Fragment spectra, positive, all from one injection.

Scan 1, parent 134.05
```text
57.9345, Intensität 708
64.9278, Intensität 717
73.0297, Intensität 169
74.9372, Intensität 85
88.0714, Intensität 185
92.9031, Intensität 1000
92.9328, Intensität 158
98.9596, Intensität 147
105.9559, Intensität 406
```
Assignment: Reads as inorganic or metal-containing ion. Estimated probability 0.80. It comes off at 18.6 min.

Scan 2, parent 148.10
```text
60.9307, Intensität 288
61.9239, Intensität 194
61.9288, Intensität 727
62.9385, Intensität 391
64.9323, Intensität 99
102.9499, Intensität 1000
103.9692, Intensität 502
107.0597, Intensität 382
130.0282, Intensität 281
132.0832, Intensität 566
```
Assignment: Reads as inorganic or metal-containing ion. This scan alone may not settle the call. Estimated probability 0.78. It comes off at 18.6 min.

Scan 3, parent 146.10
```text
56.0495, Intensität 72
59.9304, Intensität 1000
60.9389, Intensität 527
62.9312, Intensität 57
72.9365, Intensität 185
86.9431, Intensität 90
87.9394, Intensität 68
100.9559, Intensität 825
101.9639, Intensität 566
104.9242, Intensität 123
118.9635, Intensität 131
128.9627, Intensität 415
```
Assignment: Reads as inorganic or metal-containing ion. Estimated probability 0.80. It comes off at 18.6 min.

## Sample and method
Sample origin: Mus musculus
Instrument: ABI Sciex 5600 TripleTOF
Treatment: none (chow diet)
Genotype: Ahr heterozygous (Ahr+/-)
Material: serum
Sample: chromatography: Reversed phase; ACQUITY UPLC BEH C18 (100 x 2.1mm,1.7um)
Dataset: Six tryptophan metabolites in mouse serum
